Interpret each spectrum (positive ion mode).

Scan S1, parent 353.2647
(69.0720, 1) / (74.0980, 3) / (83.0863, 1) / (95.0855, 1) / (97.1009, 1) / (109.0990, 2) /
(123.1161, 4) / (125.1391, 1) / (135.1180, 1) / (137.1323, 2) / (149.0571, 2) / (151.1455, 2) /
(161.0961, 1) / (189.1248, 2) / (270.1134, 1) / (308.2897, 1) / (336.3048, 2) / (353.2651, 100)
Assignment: Composition C19H38NaO4+; not identified further. Another ion of the same compound would help confirm this. It comes off at 2.8 min.

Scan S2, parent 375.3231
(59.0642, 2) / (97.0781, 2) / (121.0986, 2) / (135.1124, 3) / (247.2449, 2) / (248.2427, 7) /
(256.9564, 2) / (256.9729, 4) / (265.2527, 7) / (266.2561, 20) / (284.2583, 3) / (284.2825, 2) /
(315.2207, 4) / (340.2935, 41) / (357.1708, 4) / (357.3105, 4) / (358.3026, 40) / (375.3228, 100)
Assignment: Tentative composition C23H44NaO2+. Another ion of the same compound would help confirm this. It comes off at 2.8 min.

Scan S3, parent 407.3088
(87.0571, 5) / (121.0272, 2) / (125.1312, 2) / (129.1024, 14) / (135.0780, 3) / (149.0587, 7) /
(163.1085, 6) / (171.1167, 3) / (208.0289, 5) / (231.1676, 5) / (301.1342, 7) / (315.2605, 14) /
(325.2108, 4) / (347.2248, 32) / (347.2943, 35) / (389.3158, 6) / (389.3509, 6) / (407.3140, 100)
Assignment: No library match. No confident formula. Small ions: 171.1167 C13H15+, 129.1024 C6H13N2O+. It comes off at 2.8 min.

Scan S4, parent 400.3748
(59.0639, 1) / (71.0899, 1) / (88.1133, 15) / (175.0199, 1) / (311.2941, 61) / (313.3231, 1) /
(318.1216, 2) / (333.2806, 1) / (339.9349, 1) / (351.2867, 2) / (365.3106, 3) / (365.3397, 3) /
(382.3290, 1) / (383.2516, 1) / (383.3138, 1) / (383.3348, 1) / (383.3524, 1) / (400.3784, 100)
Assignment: Tentative composition C24H50NO3+. This scan alone may not settle the call. (p = 0.71). It comes off at 2.8 min.
Peak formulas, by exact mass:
311.2941 C20H39O2+ (loss of C4H11NO)
365.3397 C24H45O2+ (loss of H2O + NH3)
400.3784 C24H50NO3+ precursor

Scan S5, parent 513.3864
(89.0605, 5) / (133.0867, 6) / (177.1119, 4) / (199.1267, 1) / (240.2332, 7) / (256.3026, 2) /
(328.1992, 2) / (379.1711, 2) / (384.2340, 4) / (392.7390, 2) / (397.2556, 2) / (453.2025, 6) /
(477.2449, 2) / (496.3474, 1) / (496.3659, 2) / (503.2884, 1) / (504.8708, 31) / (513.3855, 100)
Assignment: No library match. No confident formula. Small ions: 133.0867 C6H13O3+, 89.0605 C4H9O2+. Possible markers: 133.0867 (polyethylene glycol unit), 89.0605 (polyethylene glycol unit). It comes off at 2.8 min.

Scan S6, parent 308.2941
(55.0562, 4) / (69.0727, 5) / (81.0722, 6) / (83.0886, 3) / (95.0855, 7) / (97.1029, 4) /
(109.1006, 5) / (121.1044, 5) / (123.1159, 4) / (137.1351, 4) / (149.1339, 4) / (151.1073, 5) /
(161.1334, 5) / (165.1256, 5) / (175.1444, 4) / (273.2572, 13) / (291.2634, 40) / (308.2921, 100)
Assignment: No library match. No confident formula. Losses from the precursor: H2O + NH3 to 273.2572. Small ions: 123.1159 C9H15+, 109.1006 C8H13+, 95.0855 C7H11+. It comes off at 2.9 min.

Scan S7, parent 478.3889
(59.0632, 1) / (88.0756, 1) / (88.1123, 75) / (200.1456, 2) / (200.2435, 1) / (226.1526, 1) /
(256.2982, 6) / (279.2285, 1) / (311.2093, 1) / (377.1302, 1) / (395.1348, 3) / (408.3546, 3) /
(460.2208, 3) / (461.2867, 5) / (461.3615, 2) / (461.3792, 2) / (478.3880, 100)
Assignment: Composition C29H52NO4+; not identified further. This scan alone may not settle the call. (p = 0.92). It comes off at 3.0 min.
Peak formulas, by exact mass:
88.1123 C5H14N+
478.3880 C29H52NO4+ precursor

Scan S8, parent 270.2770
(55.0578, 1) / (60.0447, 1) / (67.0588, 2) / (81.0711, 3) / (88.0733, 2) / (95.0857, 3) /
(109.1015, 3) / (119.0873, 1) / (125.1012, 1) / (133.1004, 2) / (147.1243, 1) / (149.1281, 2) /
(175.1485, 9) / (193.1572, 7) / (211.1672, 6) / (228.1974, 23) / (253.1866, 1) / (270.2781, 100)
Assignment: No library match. No confident formula. Small ions: 60.0447 C2H6NO+. It comes off at 3.0 min.

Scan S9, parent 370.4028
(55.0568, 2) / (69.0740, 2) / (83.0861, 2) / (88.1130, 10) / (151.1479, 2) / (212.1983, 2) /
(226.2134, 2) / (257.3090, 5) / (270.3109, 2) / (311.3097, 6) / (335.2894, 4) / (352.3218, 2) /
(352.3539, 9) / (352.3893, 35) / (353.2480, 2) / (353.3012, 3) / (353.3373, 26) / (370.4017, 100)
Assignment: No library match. No confident formula. Small ions: 151.1479 C11H19+, 88.1130 C5H14N+, 83.0861 C6H11+. It comes off at 3.0 min.

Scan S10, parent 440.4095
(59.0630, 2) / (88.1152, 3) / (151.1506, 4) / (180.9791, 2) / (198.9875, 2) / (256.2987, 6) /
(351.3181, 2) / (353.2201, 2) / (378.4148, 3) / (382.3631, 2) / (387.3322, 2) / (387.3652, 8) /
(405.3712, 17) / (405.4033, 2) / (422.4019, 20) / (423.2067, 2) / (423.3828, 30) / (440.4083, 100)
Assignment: Tentative composition C27H54NO3+. This scan alone may not settle the call. (p = 0.69). It comes off at 3.0 min.
Peak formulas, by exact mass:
256.2987 C17H38N+ (loss of C10H16O3)
405.3712 C27H49O2+ (loss of H2O + NH3)
423.3828 C27H51O3+ (loss of NH3)
440.4083 C27H54NO3+ precursor

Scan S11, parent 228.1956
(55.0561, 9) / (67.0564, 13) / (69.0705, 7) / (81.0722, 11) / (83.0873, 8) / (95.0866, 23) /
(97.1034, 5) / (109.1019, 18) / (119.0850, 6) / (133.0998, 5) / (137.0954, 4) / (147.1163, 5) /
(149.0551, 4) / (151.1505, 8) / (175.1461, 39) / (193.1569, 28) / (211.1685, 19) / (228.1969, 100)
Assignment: Composition C13H26NO2+; not identified further. This scan alone may not settle the call. It comes off at 3.0 min.

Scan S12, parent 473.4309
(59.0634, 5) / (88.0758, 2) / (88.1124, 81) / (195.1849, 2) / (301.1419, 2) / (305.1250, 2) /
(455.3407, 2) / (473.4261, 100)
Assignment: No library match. Candidate ion formulas, none certain: C27H57N2O4+ (score 0.15, explains 64%). Small ions: 88.1124 C5H14N+. It comes off at 3.0 min.

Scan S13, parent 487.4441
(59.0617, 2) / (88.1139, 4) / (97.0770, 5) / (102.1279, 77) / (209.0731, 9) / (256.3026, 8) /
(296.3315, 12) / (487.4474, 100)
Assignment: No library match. Candidate ion formulas, none certain: C28H59N2O4+ (score 0.20, explains 52%). Small ions: 102.1279 C6H16N+. It comes off at 3.0 min.

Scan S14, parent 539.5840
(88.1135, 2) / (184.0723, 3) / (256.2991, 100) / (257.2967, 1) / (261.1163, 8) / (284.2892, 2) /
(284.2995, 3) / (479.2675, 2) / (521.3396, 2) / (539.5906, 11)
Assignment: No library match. Candidate ion formulas, none certain: C35H75N2O+ (score 0.21, explains 55%). It comes off at 3.0 min.

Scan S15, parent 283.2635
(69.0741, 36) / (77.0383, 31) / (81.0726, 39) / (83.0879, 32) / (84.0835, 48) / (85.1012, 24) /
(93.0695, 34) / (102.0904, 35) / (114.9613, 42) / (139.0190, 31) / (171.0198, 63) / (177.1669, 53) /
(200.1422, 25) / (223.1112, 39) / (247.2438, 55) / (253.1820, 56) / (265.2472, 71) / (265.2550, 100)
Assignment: Composition C18H35O2+; not identified further. This scan alone may not settle the call. It comes off at 3.1 min.

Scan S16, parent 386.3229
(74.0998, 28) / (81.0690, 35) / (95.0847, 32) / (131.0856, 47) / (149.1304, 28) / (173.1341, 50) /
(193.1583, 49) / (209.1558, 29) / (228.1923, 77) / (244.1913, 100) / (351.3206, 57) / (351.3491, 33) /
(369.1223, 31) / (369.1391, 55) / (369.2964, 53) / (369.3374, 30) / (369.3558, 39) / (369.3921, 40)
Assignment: Tentative composition C22H44NO4+. This scan alone may not settle the call. It comes off at 3.1 min.

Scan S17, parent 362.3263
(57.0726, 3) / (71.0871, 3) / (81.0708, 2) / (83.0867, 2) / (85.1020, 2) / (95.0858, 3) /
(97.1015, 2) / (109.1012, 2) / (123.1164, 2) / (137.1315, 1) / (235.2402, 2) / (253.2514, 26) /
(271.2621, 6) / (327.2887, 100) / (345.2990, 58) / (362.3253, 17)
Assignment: Probably MG 17:0, C20H40O4, as [M+NH4]+. (p = 0.83). It comes off at 3.1 min.
Peak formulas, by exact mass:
253.2514 C17H33O+ (loss of C3H11NO3)
271.2621 C17H35O2+ (loss of C3H9NO2)
327.2887 C20H39O3+ (loss of H2O + NH3)
345.2990 C20H41O4+ (loss of NH3)
362.3253 C20H44NO4+ precursor

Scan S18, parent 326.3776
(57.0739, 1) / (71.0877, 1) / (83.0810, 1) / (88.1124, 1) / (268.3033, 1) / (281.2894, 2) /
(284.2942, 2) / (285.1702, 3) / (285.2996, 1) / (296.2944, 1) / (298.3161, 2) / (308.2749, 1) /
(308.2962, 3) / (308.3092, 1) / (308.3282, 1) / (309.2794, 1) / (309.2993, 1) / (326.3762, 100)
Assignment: Tentative composition C22H48N+. This scan alone may not settle the call. It comes off at 3.2 min.

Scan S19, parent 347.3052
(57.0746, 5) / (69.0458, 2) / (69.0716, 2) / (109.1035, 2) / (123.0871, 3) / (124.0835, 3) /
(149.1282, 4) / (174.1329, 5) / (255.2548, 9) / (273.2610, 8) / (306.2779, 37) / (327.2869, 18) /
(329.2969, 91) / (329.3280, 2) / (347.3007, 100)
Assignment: Composition C20H41O4+; not identified further. The selected precursor is its M+2 isotope peak. It comes off at 3.2 min.

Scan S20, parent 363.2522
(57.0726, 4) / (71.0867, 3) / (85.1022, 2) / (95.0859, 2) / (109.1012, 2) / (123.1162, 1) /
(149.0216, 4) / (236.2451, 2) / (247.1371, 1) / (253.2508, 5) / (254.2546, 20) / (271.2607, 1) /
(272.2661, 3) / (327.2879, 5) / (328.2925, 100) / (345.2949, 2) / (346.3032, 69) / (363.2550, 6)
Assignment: Tentative composition C22H35O4+. Some main peaks are unassigned, so the spectrum may be mixed. It comes off at 3.2 min.

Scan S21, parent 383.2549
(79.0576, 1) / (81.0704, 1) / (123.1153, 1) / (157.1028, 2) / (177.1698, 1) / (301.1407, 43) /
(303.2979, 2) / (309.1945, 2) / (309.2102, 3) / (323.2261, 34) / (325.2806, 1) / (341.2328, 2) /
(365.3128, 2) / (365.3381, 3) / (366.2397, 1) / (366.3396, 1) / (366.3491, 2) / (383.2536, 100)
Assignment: Composition C20H40KO4+; not identified further. Another ion of the same compound would help confirm this. It comes off at 3.2 min.

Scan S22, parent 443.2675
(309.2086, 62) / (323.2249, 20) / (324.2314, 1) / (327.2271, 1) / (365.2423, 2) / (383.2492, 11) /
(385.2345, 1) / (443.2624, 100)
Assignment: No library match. Candidate ion formulas, none certain: C29H35N2O2+ (score 0.58, explains 85%); C21H39N4O4S+ (score 0.11, explains 96%). Top candidate: [M+H]+ of C29H34N2O2. Losses from the precursor: C2H4O2 to 383.2492. It comes off at 3.2 min.

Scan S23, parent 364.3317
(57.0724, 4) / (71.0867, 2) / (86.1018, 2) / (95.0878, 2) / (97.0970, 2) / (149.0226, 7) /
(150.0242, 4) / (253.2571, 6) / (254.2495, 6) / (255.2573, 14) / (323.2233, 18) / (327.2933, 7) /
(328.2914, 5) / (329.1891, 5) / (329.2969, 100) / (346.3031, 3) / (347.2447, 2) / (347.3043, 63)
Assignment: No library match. Candidate ion formulas, none certain: C22H42N3O+ (score 0.82, explains 32%). Top candidate: [M+H]+ of C22H41N3O. Under C22H42N3O+: peaks explained: 347.3043 C22H39N2O+, 329.2969 C22H37N2+. Losses from the precursor: H2O + NH3 to 329.2969. It comes off at 3.2 min.

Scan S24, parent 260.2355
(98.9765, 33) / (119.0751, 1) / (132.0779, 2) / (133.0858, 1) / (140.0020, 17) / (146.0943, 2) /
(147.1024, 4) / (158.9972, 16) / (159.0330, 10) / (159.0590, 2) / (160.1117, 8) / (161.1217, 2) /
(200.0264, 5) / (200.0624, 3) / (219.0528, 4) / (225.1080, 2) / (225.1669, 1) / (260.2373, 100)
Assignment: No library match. No confident formula. Small ions: 160.1117 C11H14N+. It comes off at 3.2 min.

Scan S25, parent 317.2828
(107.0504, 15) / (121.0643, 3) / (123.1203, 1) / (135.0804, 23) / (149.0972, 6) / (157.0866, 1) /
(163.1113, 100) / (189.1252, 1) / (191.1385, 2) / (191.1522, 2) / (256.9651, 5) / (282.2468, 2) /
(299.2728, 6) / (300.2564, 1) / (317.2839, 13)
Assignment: Tentative composition C22H37O+. (p = 0.75). It comes off at 3.2 min.
Peak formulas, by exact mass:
135.0804 C9H11O+ (loss of C13H26)
163.1113 C11H15O+ (loss of C11H22)
299.2728 C22H35+ (loss of H2O)
317.2839 C22H37O+ precursor

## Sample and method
Organism or sample type: Mus musculus
This injection: treatment: high-fat diet plus streptozotocin; strain: C57BL/6; time: 16 weeks of age; material: dorsal root ganglia
Study: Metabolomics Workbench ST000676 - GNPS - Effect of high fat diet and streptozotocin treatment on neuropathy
